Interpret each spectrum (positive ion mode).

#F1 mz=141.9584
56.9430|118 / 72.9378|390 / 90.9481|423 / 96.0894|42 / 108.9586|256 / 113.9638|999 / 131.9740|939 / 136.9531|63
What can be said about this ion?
Likely inorganic or metal-containing ion. Confidence 0.80. RT 9.3 min.

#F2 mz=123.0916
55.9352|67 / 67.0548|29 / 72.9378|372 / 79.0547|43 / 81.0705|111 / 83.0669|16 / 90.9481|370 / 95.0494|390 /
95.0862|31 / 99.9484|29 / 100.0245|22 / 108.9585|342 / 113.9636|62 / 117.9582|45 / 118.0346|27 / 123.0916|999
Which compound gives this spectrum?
Best ion formula, uncertain: C7H11N2+. This spectrum alone may not be enough to confirm it. Much of the strong signal is not assigned to this ion. RT 9.3 min.

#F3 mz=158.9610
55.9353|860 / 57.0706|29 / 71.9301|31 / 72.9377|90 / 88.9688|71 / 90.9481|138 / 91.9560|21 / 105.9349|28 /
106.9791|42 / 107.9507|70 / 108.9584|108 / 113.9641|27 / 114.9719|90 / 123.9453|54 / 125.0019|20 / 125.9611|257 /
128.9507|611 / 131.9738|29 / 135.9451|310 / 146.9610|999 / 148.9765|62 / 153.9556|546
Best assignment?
Likely inorganic or metal-containing ion. Confidence 0.80. RT 9.3 min.

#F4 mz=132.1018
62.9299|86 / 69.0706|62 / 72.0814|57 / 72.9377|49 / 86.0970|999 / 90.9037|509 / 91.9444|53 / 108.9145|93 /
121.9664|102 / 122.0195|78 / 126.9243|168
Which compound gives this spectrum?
Tentatively Leucine, CC(C)CC(N)C(=O)O or a related isomer (C6H13NO2, [M+H]+). Likely class: Carboxylic acids and derivatives. Confidence 0.57. RT 9.4 min.
Peak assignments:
- 86.0970: C5H12N+
- 72.0814: C4H10N+
- 69.0706: C5H9+
Chance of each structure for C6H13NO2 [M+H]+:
- Leucine, CC(C)CC(N)C(=O)O (0.57)
- Isoleucine, CCC(C)C(N)C(=O)O (0.10)
- other (0.33)

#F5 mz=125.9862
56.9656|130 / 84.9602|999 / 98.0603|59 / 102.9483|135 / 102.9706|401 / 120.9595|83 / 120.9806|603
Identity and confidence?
Likely inorganic or metal-containing ion. Confidence 0.80. RT 9.4 min.

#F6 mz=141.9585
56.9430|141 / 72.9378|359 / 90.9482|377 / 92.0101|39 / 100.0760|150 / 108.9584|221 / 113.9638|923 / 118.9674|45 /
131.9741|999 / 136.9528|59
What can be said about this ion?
Likely inorganic or metal-containing ion. Confidence 0.80. RT 9.4 min.

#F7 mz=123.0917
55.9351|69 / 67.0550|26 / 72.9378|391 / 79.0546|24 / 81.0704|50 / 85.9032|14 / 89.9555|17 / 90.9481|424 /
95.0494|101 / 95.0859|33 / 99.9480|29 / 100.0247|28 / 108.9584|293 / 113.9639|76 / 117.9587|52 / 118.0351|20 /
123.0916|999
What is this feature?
Best ion formula, uncertain: C7H11N2+. This spectrum alone may not be enough to confirm it. Much of the strong signal is not assigned to this ion. RT 9.5 min.

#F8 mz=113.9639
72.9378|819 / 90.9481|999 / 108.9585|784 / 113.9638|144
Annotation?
Likely iron adduct ion: FeC2H4NO+. Confidence 0.97. RT 9.5 min.

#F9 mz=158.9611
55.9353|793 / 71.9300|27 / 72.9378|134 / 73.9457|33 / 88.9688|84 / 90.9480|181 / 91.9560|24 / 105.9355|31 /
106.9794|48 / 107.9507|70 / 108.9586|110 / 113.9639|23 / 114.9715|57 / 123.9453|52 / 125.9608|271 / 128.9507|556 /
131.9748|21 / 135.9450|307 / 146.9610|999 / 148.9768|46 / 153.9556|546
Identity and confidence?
Likely inorganic or metal-containing ion. Confidence 0.80. RT 9.5 min.

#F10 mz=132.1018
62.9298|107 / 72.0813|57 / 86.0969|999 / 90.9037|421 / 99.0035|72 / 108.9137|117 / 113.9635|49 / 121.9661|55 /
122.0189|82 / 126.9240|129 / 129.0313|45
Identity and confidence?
Tentatively Leucine, CC(C)CC(N)C(=O)O or a related isomer (C6H13NO2, [M+H]+). Confidence 0.57. RT 9.6 min.
Peak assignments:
- 86.0969: C5H12N+
- 72.0813: C4H10N+
Chance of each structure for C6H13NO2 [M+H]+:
- Leucine, CC(C)CC(N)C(=O)O (0.57)
- Isoleucine, CCC(C)C(N)C(=O)O (0.10)
- other (0.33)

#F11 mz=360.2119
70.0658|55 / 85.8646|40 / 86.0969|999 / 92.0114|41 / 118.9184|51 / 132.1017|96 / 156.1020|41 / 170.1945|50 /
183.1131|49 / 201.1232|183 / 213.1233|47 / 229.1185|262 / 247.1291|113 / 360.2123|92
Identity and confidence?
Tentatively Leu-Asp-Ile, CCC(C)C(NC(=O)C(CC(=O)O)NC(=O)C(N)CC(C)C)C(=O)O or a related isomer (C16H29N3O6, [M+H]+). Confidence 0.51. RT 9.6 min.
Peak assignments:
- 360.2123: precursor
- 247.1291: C10H19N2O5+
- 229.1185: C10H17N2O4+
- 213.1233: C10H17N2O3+
- 201.1232: C9H17N2O3+
- 183.1131: C9H15N2O2+
- 156.1020: C8H14NO2+
- 132.1017: C6H14NO2+
- 86.0969: C5H12N+
- 70.0658: C4H8N+
Chance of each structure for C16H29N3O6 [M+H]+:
- Ile-Asp-Ile, CCC(C)C(N)C(=O)NC(CC(=O)O)C(=O)NC(C(=O)O)C(C)CC (0.13)
- Leu-Asp-Ile, CCC(C)C(NC(=O)C(CC(=O)O)NC(=O)C(N)CC(C)C)C(=O)O (0.08)
- Ile-Asp-Leu, CCC(C)C(N)C(=O)NC(CC(=O)O)C(=O)NC(CC(C)C)C(=O)O (0.06)
- Leu-Asp-Leu, CC(C)CC(N)C(=O)NC(CC(=O)O)C(=O)NC(CC(C)C)C(=O)O (0.06)
- other (0.67)

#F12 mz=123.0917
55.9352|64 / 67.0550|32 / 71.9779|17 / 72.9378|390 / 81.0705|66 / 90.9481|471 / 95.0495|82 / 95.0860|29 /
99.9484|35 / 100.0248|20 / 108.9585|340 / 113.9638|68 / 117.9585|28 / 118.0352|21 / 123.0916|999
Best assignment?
Best ion formula, uncertain: C7H11N2+. This spectrum alone may not be enough to confirm it. Much of the strong signal is not assigned to this ion. RT 9.7 min.

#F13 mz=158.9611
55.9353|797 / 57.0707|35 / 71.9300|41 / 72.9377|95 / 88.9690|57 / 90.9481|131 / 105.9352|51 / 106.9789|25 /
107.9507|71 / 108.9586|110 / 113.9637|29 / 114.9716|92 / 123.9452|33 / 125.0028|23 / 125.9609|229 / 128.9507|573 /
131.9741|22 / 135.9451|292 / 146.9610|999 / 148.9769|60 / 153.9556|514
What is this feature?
Likely inorganic or metal-containing ion. Confidence 0.80. RT 9.7 min.

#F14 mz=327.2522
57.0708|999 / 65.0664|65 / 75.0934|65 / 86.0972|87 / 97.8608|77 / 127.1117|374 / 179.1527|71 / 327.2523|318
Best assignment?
Best ion formula, uncertain: C19H35O4+. Confidence 0.65. RT 9.8 min.
Peak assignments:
- 327.2523: precursor
- 127.1117: C8H15O+
- 57.0708: C4H9+

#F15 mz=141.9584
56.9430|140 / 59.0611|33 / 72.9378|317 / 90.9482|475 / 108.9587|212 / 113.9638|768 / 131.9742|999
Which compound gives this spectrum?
Likely inorganic or metal-containing ion. Confidence 0.80. RT 9.8 min.

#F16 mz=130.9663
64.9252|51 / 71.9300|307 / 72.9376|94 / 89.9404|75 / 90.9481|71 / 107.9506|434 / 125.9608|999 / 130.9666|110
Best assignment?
Likely inorganic or metal-containing ion. Confidence 0.80. RT 9.8 min.

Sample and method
Acquired on: Q Exactive
Method: iterative inclusion list acquisition
Material: sewage sludge
Title: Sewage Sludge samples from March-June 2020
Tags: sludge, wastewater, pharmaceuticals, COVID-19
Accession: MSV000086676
